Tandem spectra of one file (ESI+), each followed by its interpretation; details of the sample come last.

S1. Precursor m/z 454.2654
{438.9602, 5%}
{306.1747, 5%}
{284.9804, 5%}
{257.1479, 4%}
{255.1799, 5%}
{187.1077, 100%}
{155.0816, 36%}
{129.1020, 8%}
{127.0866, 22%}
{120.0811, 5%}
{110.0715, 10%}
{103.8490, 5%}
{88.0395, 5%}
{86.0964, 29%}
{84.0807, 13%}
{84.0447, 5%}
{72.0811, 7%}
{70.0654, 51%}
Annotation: By mass alone: 155.0816 C7H11N2O2+, 129.1020 C6H13N2O+, 127.0866 C6H11N2O+, 120.0811 C8H10N+, 110.0715 C5H8N3+, 88.0395 C3H6NO2+, 86.0964 C5H12N+, 84.0807 C5H10N+, 84.0447 C4H6NO+, 72.0811 C4H10N+, 70.0654 C4H8N+. Commonly read as 86.0964 (leucine or isoleucine immonium), 70.0654 (proline immonium), though other structures fit. No formula scored well. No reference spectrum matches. It comes off at 2.2 min.

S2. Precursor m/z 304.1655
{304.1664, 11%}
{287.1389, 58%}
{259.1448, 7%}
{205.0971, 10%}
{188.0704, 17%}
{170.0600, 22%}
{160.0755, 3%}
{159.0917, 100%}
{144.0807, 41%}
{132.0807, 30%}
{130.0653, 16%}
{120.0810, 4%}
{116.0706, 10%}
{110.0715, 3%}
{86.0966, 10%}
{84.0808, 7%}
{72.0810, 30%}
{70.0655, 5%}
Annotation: [M+H]+ of C16H21N3O3; probably tryptophylvaline, CC(C)C(NC(=O)C(N)Cc1c[nH]c2ccccc12)C(=O)O or a near isomer. Class: Carboxylic acids and derivatives. It comes off at 2.2 min.
Chance of each structure for C16H21N3O3 [M+H]+: tryptophylvaline, CC(C)C(NC(=O)C(N)Cc1c[nH]c2ccccc12)C(=O)O, p=0.74; none of these, p=0.26
Annotated peaks: m/z 70.0655 C4H8N+; m/z 72.0810 C4H10N+; m/z 84.0808 C5H10N+; m/z 86.0966 C5H12N+; m/z 116.0706 C5H10NO2+; m/z 120.0810 C8H10N+; m/z 130.0653 C9H8N+; m/z 132.0807 C9H10N+; m/z 144.0807 C10H10N+; m/z 159.0917 C10H11N2+; m/z 170.0600 C11H8NO+; m/z 188.0704 C11H10NO2+; m/z 205.0971 C11H13N2O2+; m/z 259.1448 C15H19N2O2+; m/z 287.1389 C16H19N2O3+; m/z 304.1664 C16H22N3O3+ precursor

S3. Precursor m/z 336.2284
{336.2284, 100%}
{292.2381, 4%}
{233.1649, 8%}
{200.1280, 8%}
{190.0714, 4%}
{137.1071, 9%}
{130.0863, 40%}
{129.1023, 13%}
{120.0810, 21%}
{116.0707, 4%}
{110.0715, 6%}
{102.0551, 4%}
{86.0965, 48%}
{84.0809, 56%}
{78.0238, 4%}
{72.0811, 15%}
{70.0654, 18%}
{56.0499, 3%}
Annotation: Tentative composition C18H30N3O3+. Another ion of the same compound would help confirm this. It comes off at 2.2 min.
Annotated peaks: m/z 56.0499 C3H6N+; m/z 70.0654 C4H8N+; m/z 72.0811 C4H10N+; m/z 84.0809 C5H10N+; m/z 86.0965 C5H12N+; m/z 102.0551 C4H8NO2+; m/z 110.0715 C5H8N3+; m/z 116.0707 C5H10NO2+; m/z 120.0810 C8H10N+; m/z 129.1023 C6H13N2O+; m/z 130.0863 C6H12NO2+; m/z 137.1071 C8H13N2+; m/z 200.1280 C10H18NO3+; m/z 233.1649 C14H21N2O+; m/z 292.2381 C17H30N3O+; m/z 336.2284 C18H30N3O3+ precursor

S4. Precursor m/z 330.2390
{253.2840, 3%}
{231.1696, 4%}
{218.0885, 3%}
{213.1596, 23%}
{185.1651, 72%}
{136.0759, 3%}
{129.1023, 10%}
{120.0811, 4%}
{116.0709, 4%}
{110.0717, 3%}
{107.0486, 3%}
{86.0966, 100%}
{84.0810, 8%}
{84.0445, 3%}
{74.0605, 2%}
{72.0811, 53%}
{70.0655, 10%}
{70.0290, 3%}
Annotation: Likely formula C16H31N3O4 ([M+H]+, ion C16H32N3O4+). It comes off at 2.2 min.
Chance of each structure for C16H31N3O4 [M+H]+: Leu-Val-Val, CC(C)CC(N)C(=O)NC(C(=O)NC(C(=O)O)C(C)C)C(C)C, p=0.11; Ile-Val-Val, CCC(C)C(N)C(=O)NC(C(=O)NC(C(=O)O)C(C)C)C(C)C, p=0.05; Val-Ile-Val, CCC(C)C(NC(=O)C(N)C(C)C)C(=O)NC(C(=O)O)C(C)C, p=0.05; Val-Leu-Val, CC(C)CC(NC(=O)C(N)C(C)C)C(=O)NC(C(=O)O)C(C)C, p=0.03; none of these, p=0.76
Annotated peaks: m/z 70.0655 C4H8N+; m/z 72.0811 C4H10N+; m/z 84.0810 C5H10N+; m/z 86.0966 C5H12N+; m/z 116.0709 C5H10NO2+; m/z 129.1023 C6H13N2O+; m/z 185.1651 C10H21N2O+; m/z 213.1596 C11H21N2O2+

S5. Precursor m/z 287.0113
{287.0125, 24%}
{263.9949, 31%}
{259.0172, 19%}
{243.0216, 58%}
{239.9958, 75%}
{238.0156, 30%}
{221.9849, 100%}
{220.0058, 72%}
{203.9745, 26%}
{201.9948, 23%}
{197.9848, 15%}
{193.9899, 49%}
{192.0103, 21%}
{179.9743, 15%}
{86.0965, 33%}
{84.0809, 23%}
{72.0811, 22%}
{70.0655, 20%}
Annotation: Probably not a sample metabolite as such: iron adduct ion, FeC12H11N2O3+. It comes off at 2.3 min.

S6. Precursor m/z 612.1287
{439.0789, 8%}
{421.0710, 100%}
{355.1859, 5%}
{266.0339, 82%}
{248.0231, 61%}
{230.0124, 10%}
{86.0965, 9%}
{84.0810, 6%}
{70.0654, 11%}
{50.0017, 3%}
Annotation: By mass alone: 86.0965 C5H12N+, 84.0810 C5H10N+, 70.0654 C4H8N+. No formula scored well. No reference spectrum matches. It comes off at 2.3 min.

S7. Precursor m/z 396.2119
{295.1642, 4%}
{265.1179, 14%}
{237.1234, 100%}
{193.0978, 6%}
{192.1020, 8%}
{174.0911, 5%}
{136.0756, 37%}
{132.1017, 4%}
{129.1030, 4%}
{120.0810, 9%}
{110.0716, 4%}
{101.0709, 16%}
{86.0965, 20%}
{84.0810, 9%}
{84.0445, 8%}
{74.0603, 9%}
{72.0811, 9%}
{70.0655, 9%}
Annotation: Tentatively Thr-Tyr-Ile, CCC(C)C(NC(=O)C(Cc1ccc(O)cc1)NC(=O)C(N)C(C)O)C(=O)O or a related isomer (C19H29N3O6, [M+H]+). It comes off at 2.3 min.
Annotated peaks: m/z 70.0655 C4H8N+; m/z 72.0811 C4H10N+; m/z 74.0603 C3H8NO+; m/z 84.0445 C4H6NO+; m/z 84.0810 C5H10N+; m/z 86.0965 C5H12N+; m/z 101.0709 C4H9N2O+; m/z 120.0810 C8H10N+; m/z 136.0756 C8H10NO+; m/z 174.0911 C11H12NO+; m/z 192.1020 C11H14NO2+; m/z 193.0978 C10H13N2O2+; m/z 237.1234 C12H17N2O3+; m/z 265.1179 C13H17N2O4+

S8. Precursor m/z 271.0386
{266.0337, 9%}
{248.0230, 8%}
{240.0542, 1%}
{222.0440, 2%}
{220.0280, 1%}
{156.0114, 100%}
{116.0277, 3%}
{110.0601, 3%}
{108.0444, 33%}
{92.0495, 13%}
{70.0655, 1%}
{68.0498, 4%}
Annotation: Ranked ion formulas (unconfirmed): C10H11N2O5S+, score 0.78. The first would be C10H10N2O5S as [M+H]+. Under C10H11N2O5S+: main product ions: 156.0114 C6H6NO2S+, 108.0444 C6H6NO+, 92.0495 C6H6N+. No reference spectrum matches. It comes off at 2.3 min.

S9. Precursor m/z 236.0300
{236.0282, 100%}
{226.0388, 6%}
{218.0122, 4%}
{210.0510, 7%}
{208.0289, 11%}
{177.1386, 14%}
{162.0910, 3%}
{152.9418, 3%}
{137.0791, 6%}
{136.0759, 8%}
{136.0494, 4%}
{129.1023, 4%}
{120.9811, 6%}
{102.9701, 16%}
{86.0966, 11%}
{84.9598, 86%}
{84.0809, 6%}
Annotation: By mass alone: 84.0809 C5H10N+. No formula scored well. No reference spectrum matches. It comes off at 2.3 min.

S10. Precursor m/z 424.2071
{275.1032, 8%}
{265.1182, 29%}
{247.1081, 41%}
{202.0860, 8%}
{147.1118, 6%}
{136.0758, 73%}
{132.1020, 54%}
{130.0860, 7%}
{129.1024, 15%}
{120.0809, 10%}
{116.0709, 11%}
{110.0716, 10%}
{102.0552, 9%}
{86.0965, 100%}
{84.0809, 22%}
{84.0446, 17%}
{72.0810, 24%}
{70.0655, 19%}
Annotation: Tentatively Glu-Leu-Tyr, CC(C)CC(NC(=O)C(N)CCC(=O)O)C(=O)NC(Cc1ccc(O)cc1)C(=O)O or a related isomer (C20H29N3O7, [M+H]+). Class: Polypeptides. It comes off at 2.3 min.
Annotated peaks: m/z 70.0655 C4H8N+; m/z 72.0810 C4H10N+; m/z 84.0446 C4H6NO+; m/z 84.0809 C5H10N+; m/z 86.0965 C5H12N+; m/z 102.0552 C4H8NO2+; m/z 110.0716 C5H8N3+; m/z 116.0709 C5H10NO2+; m/z 120.0809 C8H10N+; m/z 129.1024 C6H13N2O+; m/z 130.0860 C6H12NO2+; m/z 132.1020 C6H14NO2+; m/z 136.0758 C8H10NO+; m/z 202.0860 C12H12NO2+; m/z 247.1081 C13H15N2O3+; m/z 265.1182 C13H17N2O4+; m/z 275.1032 C14H15N2O4+

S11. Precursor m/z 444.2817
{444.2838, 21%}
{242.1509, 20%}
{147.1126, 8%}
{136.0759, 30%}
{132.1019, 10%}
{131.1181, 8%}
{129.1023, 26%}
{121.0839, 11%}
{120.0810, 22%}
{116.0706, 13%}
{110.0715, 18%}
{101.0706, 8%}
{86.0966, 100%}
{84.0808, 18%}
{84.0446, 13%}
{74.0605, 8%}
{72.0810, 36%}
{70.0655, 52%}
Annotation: Tentative composition C20H38N5O6+. It comes off at 2.4 min.
Annotated peaks: m/z 70.0655 C4H8N+; m/z 72.0810 C4H10N+; m/z 74.0605 C3H8NO+; m/z 84.0446 C4H6NO+; m/z 84.0808 C5H10N+; m/z 86.0966 C5H12N+; m/z 101.0706 C4H9N2O+; m/z 110.0715 C5H8N3+; m/z 116.0706 C5H10NO2+; m/z 120.0810 C8H10N+; m/z 129.1023 C6H13N2O+; m/z 131.1181 C6H15N2O+; m/z 132.1019 C6H14NO2+; m/z 136.0759 C8H10NO+; m/z 147.1126 C6H15N2O2+; m/z 242.1509 C11H20N3O3+; m/z 444.2838 C20H38N5O6+ precursor

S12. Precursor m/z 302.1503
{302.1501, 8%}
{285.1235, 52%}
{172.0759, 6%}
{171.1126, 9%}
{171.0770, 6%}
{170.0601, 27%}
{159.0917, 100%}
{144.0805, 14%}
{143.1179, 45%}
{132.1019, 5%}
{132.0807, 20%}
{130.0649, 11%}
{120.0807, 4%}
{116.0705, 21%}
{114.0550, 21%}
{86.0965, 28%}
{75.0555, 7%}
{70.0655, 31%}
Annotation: [M+H]+ of C16H19N3O3; probably trp-pro, NC(Cc1c[nH]c2ccccc12)C(=O)N1CCCC1C(=O)O or a near isomer. It comes off at 2.4 min.
Chance of each structure for C16H19N3O3 [M+H]+: trp-pro, NC(Cc1c[nH]c2ccccc12)C(=O)N1CCCC1C(=O)O, p=0.80; none of these, p=0.20
Annotated peaks: m/z 70.0655 C4H8N+; m/z 75.0555 C2H7N2O+; m/z 86.0965 C5H12N+; m/z 114.0550 C5H8NO2+; m/z 116.0705 C5H10NO2+; m/z 120.0807 C8H10N+; m/z 130.0649 C9H8N+; m/z 132.0807 C9H10N+; m/z 132.1019 C6H14NO2+; m/z 143.1179 C7H15N2O+; m/z 144.0805 C10H10N+; m/z 159.0917 C10H11N2+; m/z 170.0601 C11H8NO+; m/z 171.0770 C7H11N2O3+; m/z 171.1126 C8H15N2O2+; m/z 172.0759 C11H10NO+; m/z 285.1235 C16H17N2O3+; m/z 302.1501 C16H20N3O3+ precursor

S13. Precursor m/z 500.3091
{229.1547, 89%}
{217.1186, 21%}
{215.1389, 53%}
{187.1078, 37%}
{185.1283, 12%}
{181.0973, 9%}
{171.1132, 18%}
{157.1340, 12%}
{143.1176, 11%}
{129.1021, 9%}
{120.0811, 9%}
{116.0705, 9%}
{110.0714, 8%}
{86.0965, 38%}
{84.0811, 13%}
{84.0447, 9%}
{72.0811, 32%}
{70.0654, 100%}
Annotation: Likely formula C23H41N5O7 ([M+H]+, ion C23H42N5O7+). It comes off at 2.4 min.
Annotated peaks: m/z 70.0654 C4H8N+; m/z 72.0811 C4H10N+; m/z 84.0447 C4H6NO+; m/z 84.0811 C5H10N+; m/z 86.0965 C5H12N+; m/z 110.0714 C5H8N3+; m/z 116.0705 C5H10NO2+; m/z 120.0811 C8H10N+; m/z 129.1021 C6H13N2O+; m/z 143.1176 C7H15N2O+; m/z 157.1340 C8H17N2O+; m/z 171.1132 C8H15N2O2+; m/z 181.0973 C9H13N2O2+; m/z 185.1283 C9H17N2O2+; m/z 187.1078 C8H15N2O3+; m/z 215.1389 C10H19N2O3+; m/z 217.1186 C9H17N2O4+; m/z 229.1547 C11H21N2O3+

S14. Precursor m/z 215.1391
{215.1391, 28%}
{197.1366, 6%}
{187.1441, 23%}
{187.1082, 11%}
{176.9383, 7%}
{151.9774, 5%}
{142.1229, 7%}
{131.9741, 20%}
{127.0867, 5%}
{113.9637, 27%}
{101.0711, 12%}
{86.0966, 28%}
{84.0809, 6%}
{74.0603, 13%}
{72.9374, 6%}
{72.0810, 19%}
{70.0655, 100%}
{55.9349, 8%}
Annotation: Likely formula C10H18N2O3 ([M+H]+, ion C10H19N2O3+). It comes off at 2.5 min.
Annotated peaks: m/z 70.0655 C4H8N+; m/z 72.0810 C4H10N+; m/z 74.0603 C3H8NO+; m/z 84.0809 C5H10N+; m/z 86.0966 C5H12N+; m/z 101.0711 C4H9N2O+; m/z 127.0867 C6H11N2O+; m/z 142.1229 C8H16NO+; m/z 187.1082 C8H15N2O3+; m/z 187.1441 C9H19N2O2+; m/z 215.1391 C10H19N2O3+ precursor

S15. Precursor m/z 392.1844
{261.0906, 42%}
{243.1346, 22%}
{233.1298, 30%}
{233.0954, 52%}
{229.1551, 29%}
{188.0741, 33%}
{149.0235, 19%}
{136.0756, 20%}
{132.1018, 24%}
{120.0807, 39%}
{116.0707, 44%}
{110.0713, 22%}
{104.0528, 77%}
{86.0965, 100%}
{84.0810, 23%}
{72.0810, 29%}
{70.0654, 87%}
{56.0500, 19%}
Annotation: Tentatively Met-Glu-Leu, CSCCC(N)C(=O)NC(CCC(=O)O)C(=O)NC(CC(C)C)C(=O)O or a related isomer (C16H29N3O6S, [M+H]+). It comes off at 2.5 min.
Chance of each structure for C16H29N3O6S [M+H]+: Met-Glu-Leu, CSCCC(N)C(=O)NC(CCC(=O)O)C(=O)NC(CC(C)C)C(=O)O, p=0.08; Met-Glu-Ile, CCC(C)C(NC(=O)C(CCC(=O)O)NC(=O)C(N)CCSC)C(=O)O, p=0.06; none of these, p=0.86
Annotated peaks: m/z 56.0500 C3H6N+; m/z 70.0654 C4H8N+; m/z 72.0810 C4H10N+; m/z 84.0810 C5H10N+; m/z 86.0965 C5H12N+; m/z 104.0528 C4H10NS+; m/z 110.0713 C5H8N3+; m/z 116.0707 C5H10NO2+; m/z 120.0807 C8H10N+; m/z 132.1018 C6H14NO2+; m/z 136.0756 C8H10NO+; m/z 149.0235 C8H5O3+; m/z 188.0741 C8H14NO2S+; m/z 229.1551 C11H21N2O3+; m/z 233.0954 C9H17N2O3S+; m/z 243.1346 C11H19N2O4+; m/z 261.0906 C10H17N2O4S+

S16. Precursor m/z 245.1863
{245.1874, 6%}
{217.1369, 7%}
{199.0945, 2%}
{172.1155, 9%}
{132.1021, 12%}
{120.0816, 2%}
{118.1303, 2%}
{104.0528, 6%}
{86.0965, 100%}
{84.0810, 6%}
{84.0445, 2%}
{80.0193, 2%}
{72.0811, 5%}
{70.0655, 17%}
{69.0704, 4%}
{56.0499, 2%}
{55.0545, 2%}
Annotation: Tentatively H-Leu-Ile-OH, CCC(C)C(NC(=O)C(N)CC(C)C)C(=O)O or a related isomer (C12H24N2O3, [M+H]+). Class: Carboxylic acids and derivatives. It comes off at 2.5 min.
Annotated peaks: m/z 70.0655 C4H8N+; m/z 72.0811 C4H10N+; m/z 84.0810 C5H10N+; m/z 86.0965 C5H12N+; m/z 132.1021 C6H14NO2+; m/z 245.1874 C12H25N2O3+ precursor

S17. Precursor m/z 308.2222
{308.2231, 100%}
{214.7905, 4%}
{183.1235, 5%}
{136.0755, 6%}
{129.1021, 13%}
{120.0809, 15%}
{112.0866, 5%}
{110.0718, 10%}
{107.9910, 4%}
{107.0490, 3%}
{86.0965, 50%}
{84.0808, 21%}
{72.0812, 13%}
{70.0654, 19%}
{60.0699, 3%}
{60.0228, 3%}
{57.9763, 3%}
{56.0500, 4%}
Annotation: Likely formula C18H29NO3 ([M+H]+, ion C18H30NO3+). It comes off at 2.5 min.
Chance of each structure for C18H29NO3 [M+H]+: Amprotropine, CCN(CC)CC(C)(C)COC(=O)C(CO)c1ccccc1, p=0.13; none of these, p=0.87
Annotated peaks: m/z 56.0500 C3H6N+; m/z 70.0654 C4H8N+; m/z 72.0812 C4H10N+; m/z 84.0808 C5H10N+; m/z 86.0965 C5H12N+; m/z 107.0490 C7H7O+; m/z 120.0809 C8H10N+; m/z 136.0755 C8H10NO+; m/z 308.2231 C18H30NO3+ precursor

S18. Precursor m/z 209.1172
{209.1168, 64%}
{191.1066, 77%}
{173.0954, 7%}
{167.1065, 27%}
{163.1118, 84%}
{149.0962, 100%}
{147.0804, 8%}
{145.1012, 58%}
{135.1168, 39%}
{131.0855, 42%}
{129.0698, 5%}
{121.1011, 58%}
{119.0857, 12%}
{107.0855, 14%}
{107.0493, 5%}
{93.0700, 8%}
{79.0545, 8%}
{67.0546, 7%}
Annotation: Tentatively 12-hydroxyjasmonic acid, O=C(O)CC1CCC(=O)C1CC=CCCO or a related isomer (C12H18O4, [M+H-H2O]+). It comes off at 2.5 min.
Chance of each structure for C12H18O4 [M+H-H2O]+: 12-hydroxyjasmonic acid, O=C(O)CC1CCC(=O)C1CC=CCCO, p=0.22; 4'-hydroxyjasmonic acid, CC(O)C=CCC1C(=O)CCC1CC(=O)O, p=0.06; none of these, p=0.72
Annotated peaks: m/z 67.0546 C5H7+; m/z 79.0545 C6H7+; m/z 93.0700 C7H9+; m/z 107.0493 C7H7O+; m/z 107.0855 C8H11+; m/z 119.0857 C9H11+; m/z 121.1011 C9H13+; m/z 129.0698 C10H9+; m/z 131.0855 C10H11+; m/z 135.1168 C10H15+; m/z 145.1012 C11H13+; m/z 147.0804 C10H11O+; m/z 149.0962 C10H13O+; m/z 163.1118 C11H15O+; m/z 167.1065 C10H15O2+; m/z 173.0954 C12H13O+; m/z 191.1066 C12H15O2+; m/z 209.1168 C12H17O3+ precursor

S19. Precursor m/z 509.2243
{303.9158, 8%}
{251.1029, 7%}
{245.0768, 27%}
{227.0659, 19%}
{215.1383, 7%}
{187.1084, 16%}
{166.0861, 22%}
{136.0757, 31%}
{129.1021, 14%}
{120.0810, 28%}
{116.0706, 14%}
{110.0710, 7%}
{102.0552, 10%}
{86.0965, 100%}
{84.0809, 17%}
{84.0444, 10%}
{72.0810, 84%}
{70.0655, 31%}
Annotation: Likely formula C23H32N4O9 ([M+H]+, ion C23H33N4O9+). It comes off at 2.5 min.
Chance of each structure for C23H32N4O9 [M+H]+: CC(C)C(NC(=O)C(CC(=O)O)NC(=O)C(N)CCC(=O)O)C(=O)NC(Cc1ccccc1)C(=O)O (in silico), p=0.17; none of these, p=0.83
Annotated peaks: m/z 70.0655 C4H8N+; m/z 72.0810 C4H10N+; m/z 84.0444 C4H6NO+; m/z 84.0809 C5H10N+; m/z 86.0965 C5H12N+; m/z 102.0552 C4H8NO2+; m/z 110.0710 C5H8N3+; m/z 116.0706 C5H10NO2+; m/z 120.0810 C8H10N+; m/z 129.1021 C6H13N2O+; m/z 136.0757 C8H10NO+; m/z 166.0861 C9H12NO2+; m/z 187.1084 C8H15N2O3+; m/z 215.1383 C10H19N2O3+; m/z 227.0659 C9H11N2O5+; m/z 245.0768 C9H13N2O6+; m/z 251.1029 C12H15N2O4+

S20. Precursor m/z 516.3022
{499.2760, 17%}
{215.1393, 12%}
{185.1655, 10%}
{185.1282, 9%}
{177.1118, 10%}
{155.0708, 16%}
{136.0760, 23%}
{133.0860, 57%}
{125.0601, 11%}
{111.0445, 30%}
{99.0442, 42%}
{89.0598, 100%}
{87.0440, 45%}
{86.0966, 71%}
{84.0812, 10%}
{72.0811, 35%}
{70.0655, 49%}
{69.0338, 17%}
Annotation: Tentative composition C22H46NO12+. It comes off at 2.6 min.
Annotated peaks: m/z 69.0338 C4H5O+; m/z 87.0440 C4H7O2+; m/z 89.0598 C4H9O2+; m/z 99.0442 C5H7O2+; m/z 111.0445 C6H7O2+; m/z 125.0601 C7H9O2+; m/z 133.0860 C6H13O3+; m/z 155.0708 C8H11O3+; m/z 177.1118 C8H17O4+; m/z 499.2760 C22H43O12+

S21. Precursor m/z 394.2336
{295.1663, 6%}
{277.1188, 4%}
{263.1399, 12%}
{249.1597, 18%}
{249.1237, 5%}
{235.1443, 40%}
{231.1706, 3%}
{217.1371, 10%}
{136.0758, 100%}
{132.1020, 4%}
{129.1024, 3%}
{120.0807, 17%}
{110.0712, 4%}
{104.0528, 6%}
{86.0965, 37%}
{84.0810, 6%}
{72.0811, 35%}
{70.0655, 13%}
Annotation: Likely formula C20H31N3O5 ([M+H]+, ion C20H32N3O5+). It comes off at 2.6 min.
Chance of each structure for C20H31N3O5 [M+H]+: Tyr-Val-Leu, CC(C)CC(NC(=O)C(NC(=O)C(N)Cc1ccc(O)cc1)C(C)C)C(=O)O, p=0.07; Val-Tyr-Ile, CCC(C)C(NC(=O)C(Cc1ccc(O)cc1)NC(=O)C(N)C(C)C)C(=O)O, p=0.03; none of these, p=0.90
Annotated peaks: m/z 70.0655 C4H8N+; m/z 72.0811 C4H10N+; m/z 84.0810 C5H10N+; m/z 86.0965 C5H12N+; m/z 120.0807 C8H10N+; m/z 132.1020 C6H14NO2+; m/z 136.0758 C8H10NO+; m/z 235.1443 C13H19N2O2+; m/z 249.1237 C13H17N2O3+; m/z 249.1597 C14H21N2O2+; m/z 263.1399 C14H19N2O3+; m/z 295.1663 C15H23N2O4+

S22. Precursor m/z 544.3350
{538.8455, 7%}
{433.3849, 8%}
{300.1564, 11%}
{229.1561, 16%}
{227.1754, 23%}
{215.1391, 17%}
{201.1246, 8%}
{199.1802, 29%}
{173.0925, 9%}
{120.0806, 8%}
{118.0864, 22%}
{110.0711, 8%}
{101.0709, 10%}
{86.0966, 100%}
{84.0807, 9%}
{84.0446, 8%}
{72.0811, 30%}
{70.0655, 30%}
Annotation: By mass alone: 173.0925 C7H13N2O3+, 120.0806 C8H10N+, 118.0864 C5H12NO2+, 110.0711 C5H8N3+, 101.0709 C4H9N2O+, 86.0966 C5H12N+, 84.0807 C5H10N+, 84.0446 C4H6NO+, 72.0811 C4H10N+, 70.0655 C4H8N+. Commonly read as 86.0966 (leucine or isoleucine immonium), 70.0655 (proline immonium), though other structures fit. No formula scored well. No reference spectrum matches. It comes off at 2.6 min.

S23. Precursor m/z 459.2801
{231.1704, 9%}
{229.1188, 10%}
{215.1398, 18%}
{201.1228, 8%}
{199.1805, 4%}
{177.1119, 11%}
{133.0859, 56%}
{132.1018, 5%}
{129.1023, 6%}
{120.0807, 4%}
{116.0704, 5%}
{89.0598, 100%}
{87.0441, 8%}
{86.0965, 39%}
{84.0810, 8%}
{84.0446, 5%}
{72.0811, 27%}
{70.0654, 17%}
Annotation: By mass alone: 133.0859 C6H13O3+, 132.1018 C6H14NO2+, 129.1023 C6H13N2O+, 116.0704 C5H10NO2+, 89.0598 C4H9O2+, 87.0441 C4H7O2+, 86.0965 C5H12N+, 84.0810 C5H10N+, 72.0811 C4H10N+, 70.0654 C4H8N+. Commonly read as 133.0859 (polyethylene glycol unit), 89.0598 (polyethylene glycol unit), 86.0965 (leucine or isoleucine immonium), though other structures fit. No formula scored well. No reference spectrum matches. It comes off at 2.6 min.

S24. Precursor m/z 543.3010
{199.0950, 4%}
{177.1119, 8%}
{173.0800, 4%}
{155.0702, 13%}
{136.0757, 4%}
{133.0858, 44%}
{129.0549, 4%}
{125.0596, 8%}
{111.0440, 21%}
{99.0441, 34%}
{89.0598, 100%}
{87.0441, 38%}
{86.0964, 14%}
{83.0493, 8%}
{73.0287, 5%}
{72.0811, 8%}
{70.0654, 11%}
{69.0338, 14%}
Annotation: By mass alone: 155.0702 C8H11O3+, 133.0858 C6H13O3+, 125.0596 C7H9O2+, 111.0440 C6H7O2+, 99.0441 C5H7O2+, 89.0598 C4H9O2+, 87.0441 C4H7O2+, 86.0964 C5H12N+, 83.0493 C5H7O+, 72.0811 C4H10N+, 70.0654 C4H8N+, 69.0338 C4H5O+. Commonly read as 133.0858 (polyethylene glycol unit), 89.0598 (polyethylene glycol unit), though other structures fit. No formula scored well. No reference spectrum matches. It comes off at 2.6 min.

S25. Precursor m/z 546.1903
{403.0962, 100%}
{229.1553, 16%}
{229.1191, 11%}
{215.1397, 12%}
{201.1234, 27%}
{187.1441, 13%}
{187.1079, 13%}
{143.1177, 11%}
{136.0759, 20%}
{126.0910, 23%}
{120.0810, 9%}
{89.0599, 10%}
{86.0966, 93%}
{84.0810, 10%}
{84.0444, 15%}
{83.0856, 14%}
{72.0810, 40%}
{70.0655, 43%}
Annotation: By mass alone: 143.1177 C7H15N2O+, 136.0759 C8H10NO+, 126.0910 C7H12NO+, 120.0810 C8H10N+, 89.0599 C4H9O2+, 86.0966 C5H12N+, 84.0810 C5H10N+, 84.0444 C4H6NO+, 83.0856 C6H11+, 72.0810 C4H10N+, 70.0655 C4H8N+. Commonly read as 136.0759 (tyrosine immonium), 86.0966 (leucine or isoleucine immonium), 70.0655 (proline immonium), though other structures fit. Ranked ion formulas (unconfirmed): C26H32N3O8S+, score 0.31. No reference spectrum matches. It comes off at 2.6 min.

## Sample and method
Source: Homo sapiens
Instrument: Q Exactive
Clinical group: rheumatoid arthritis
Treatment: Rox diet
Time: 14 days after diet start
Material: feces
Data set: Pilot Data - Human Rheumatoid arthritis
Keywords: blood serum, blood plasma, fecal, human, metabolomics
